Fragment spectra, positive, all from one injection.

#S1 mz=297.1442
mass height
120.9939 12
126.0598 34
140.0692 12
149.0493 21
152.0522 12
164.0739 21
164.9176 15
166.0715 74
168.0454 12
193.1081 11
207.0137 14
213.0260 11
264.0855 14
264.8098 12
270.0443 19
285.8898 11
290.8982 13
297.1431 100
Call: Ion formula probably C14H21N2O5+. This spectrum alone may not be enough to confirm it. Retention 0.7 min.

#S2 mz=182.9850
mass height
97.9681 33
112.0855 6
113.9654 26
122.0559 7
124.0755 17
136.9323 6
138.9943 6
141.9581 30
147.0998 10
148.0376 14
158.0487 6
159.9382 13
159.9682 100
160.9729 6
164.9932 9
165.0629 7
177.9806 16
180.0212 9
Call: Likely inorganic or metal-containing ion. Estimated probability 0.80. Retention 0.7 min.

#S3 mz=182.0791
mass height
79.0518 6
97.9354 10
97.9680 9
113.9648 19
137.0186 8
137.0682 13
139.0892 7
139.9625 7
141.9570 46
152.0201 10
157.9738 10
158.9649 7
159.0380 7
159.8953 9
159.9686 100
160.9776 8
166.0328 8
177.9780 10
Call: Likely inorganic or metal-containing ion. Estimated probability 0.80. Retention 0.7 min.

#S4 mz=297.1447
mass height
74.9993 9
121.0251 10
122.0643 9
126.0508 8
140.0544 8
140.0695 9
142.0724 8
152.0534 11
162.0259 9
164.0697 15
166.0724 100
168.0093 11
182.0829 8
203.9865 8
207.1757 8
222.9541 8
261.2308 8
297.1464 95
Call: Tentative formulas, best first: C14H21N2O5+ 0.09. Retention 0.7 min.

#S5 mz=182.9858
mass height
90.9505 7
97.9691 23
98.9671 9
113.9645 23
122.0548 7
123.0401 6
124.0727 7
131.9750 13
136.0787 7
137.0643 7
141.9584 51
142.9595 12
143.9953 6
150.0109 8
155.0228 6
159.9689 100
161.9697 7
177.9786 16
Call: Likely inorganic or metal-containing ion. Estimated probability 0.80. Retention 0.8 min.

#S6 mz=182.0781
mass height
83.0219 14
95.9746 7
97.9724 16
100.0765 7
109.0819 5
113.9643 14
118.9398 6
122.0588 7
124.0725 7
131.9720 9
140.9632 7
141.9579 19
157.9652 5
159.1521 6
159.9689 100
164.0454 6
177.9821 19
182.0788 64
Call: Likely inorganic or metal-containing ion. Estimated probability 0.80. Retention 0.8 min.

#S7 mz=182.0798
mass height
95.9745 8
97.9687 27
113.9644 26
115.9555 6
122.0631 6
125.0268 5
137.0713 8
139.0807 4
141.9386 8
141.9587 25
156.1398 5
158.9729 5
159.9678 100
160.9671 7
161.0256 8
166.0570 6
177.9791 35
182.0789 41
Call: Likely inorganic or metal-containing ion. Estimated probability 0.80. Retention 0.8 min.

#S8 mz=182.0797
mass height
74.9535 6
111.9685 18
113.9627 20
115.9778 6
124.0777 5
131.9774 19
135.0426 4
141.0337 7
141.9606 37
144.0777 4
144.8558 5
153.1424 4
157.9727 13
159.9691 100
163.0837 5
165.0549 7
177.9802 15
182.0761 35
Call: Likely inorganic or metal-containing ion. Estimated probability 0.80. Retention 0.8 min.

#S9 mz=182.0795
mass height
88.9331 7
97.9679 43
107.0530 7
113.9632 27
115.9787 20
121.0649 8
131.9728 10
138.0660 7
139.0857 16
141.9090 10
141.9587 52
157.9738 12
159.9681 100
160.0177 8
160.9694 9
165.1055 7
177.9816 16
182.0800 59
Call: Likely inorganic or metal-containing ion. Estimated probability 0.80. Retention 0.9 min.

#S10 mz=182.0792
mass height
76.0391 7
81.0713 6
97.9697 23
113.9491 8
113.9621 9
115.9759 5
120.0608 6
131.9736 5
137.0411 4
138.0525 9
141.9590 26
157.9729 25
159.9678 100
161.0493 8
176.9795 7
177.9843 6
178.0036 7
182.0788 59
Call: Likely inorganic or metal-containing ion. Estimated probability 0.80. Retention 0.9 min.

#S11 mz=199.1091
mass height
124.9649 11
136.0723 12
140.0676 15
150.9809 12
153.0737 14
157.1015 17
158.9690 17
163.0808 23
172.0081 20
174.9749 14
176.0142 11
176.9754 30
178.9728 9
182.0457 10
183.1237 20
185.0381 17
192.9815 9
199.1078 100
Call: Ion formula probably C9H15N2O3+. A better scan would help confirm this. Some main peaks are unassigned, so the spectrum may be mixed. Retention 0.9 min.

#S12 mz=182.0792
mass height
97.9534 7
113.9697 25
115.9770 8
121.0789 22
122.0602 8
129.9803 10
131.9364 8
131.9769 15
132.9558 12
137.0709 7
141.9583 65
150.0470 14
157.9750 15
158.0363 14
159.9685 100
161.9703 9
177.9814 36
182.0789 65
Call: Likely inorganic or metal-containing ion. A better scan would help confirm this. Estimated probability 0.78. Retention 0.9 min.

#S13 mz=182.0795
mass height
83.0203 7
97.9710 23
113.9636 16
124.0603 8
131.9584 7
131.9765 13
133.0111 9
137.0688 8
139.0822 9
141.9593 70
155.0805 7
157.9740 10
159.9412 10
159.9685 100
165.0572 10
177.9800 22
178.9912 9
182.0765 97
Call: Likely inorganic or metal-containing ion. Estimated probability 0.80. Retention 0.9 min.

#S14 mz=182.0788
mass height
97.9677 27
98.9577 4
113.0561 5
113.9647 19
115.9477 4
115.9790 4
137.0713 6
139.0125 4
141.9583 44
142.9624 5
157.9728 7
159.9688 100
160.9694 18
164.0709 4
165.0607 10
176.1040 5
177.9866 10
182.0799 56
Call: Likely inorganic or metal-containing ion. Estimated probability 0.80. Retention 0.9 min.

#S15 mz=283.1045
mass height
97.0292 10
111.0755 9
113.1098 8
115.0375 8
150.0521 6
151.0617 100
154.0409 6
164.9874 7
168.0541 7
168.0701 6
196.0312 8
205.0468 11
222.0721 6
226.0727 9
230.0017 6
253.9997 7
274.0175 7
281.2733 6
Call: Precursor loses C5H8O4 to 151.0617. Tentative formulas, best first: C11H15N4O5+ 0.12. Retention 1.0 min.

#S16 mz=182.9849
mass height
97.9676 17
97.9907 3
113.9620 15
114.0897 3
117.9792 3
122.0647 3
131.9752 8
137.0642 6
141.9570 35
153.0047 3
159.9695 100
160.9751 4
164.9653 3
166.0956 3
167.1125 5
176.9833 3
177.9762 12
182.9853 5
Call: Likely inorganic or metal-containing ion. Estimated probability 0.80. Retention 1.0 min.

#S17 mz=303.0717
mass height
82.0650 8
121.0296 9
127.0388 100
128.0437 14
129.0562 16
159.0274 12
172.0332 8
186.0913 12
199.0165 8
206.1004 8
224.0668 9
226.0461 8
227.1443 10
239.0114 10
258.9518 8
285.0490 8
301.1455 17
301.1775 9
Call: Precursor loses C6H8O6 to 127.0388. Retention 1.0 min.

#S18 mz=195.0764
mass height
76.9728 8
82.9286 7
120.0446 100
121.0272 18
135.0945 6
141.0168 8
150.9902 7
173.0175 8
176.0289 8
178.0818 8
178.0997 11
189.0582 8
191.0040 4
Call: Tentatively 4-Aminohippuric acid, Nc1ccc(C(=O)NCC(=O)O)cc1 or a related isomer (C9H10N2O3, [M+H]+). Estimated probability 0.61. Retention 1.0 min.
Assigned peaks: 120.0446 C7H6NO+ (C2H5NO2 lost)
Structure candidates for C9H10N2O3 [M+H]+, most likely first: 4-Aminohippuric acid, Nc1ccc(C(=O)NCC(=O)O)cc1: 44%; 4-pyridylacetylglycine, O=C(O)CNC(=O)Cc1ccncc1: 5%; other: 51%

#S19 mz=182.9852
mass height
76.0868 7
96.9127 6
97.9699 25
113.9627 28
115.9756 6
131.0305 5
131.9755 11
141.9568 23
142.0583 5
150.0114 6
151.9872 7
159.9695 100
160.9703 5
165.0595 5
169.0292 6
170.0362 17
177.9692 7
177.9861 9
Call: Likely inorganic or metal-containing ion. Estimated probability 0.80. Retention 1.0 min.

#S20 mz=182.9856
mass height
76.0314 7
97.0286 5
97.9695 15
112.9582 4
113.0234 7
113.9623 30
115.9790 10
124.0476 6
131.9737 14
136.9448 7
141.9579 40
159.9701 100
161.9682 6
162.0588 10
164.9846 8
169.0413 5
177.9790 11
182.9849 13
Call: Likely inorganic or metal-containing ion. Estimated probability 0.80. Retention 1.0 min.

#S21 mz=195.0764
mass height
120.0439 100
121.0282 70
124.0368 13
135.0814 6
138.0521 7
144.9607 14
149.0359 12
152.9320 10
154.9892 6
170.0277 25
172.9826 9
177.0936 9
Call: Tentatively 4-Aminohippuric acid, Nc1ccc(C(=O)NCC(=O)O)cc1 or a related isomer (C9H10N2O3, [M+H]+). A better scan would help confirm this. Estimated probability 0.57. Retention 1.1 min.
Assigned peaks: 120.0439 C7H6NO+ (C2H5NO2 lost); 121.0282 C7H5O2+ (C2H6N2O lost); 149.0359 C7H5N2O2+ (C2H6O lost)
Structure candidates for C9H10N2O3 [M+H]+, most likely first: 4-Aminohippuric acid, Nc1ccc(C(=O)NCC(=O)O)cc1: 36%; 4-pyridylacetylglycine, O=C(O)CNC(=O)Cc1ccncc1: 4%; other: 60%

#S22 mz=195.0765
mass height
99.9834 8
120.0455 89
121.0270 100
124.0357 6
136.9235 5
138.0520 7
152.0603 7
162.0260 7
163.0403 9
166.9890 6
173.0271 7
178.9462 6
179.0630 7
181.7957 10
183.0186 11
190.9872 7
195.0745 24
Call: Ion formula probably C9H11N2O3+. A better scan would help confirm this. Retention 1.2 min.

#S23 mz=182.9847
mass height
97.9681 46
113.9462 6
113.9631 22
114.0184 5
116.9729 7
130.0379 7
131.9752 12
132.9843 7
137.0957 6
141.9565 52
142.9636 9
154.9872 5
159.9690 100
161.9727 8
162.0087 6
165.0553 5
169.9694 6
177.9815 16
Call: Likely inorganic or metal-containing ion. Estimated probability 0.80. Retention 1.2 min.

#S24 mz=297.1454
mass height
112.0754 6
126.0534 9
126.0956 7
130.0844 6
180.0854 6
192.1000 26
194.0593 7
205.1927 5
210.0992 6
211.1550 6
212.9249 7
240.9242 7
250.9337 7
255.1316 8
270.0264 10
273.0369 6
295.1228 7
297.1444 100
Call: Ion formula probably C14H21N2O5+. This spectrum alone may not be enough to confirm it. Retention 1.3 min.

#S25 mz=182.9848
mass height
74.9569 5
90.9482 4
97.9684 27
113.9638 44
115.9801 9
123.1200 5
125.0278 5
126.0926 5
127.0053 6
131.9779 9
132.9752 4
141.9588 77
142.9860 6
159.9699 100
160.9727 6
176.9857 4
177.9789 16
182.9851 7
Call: Likely inorganic or metal-containing ion. Estimated probability 0.80. Retention 1.3 min.

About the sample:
Organism or sample type: Mus musculus
Instrument: maXis
Study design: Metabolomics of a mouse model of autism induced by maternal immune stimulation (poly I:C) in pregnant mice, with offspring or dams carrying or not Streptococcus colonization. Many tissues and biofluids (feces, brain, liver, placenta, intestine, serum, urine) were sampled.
Material: urine
Treatment: poly I:C, Streptococcus
Study: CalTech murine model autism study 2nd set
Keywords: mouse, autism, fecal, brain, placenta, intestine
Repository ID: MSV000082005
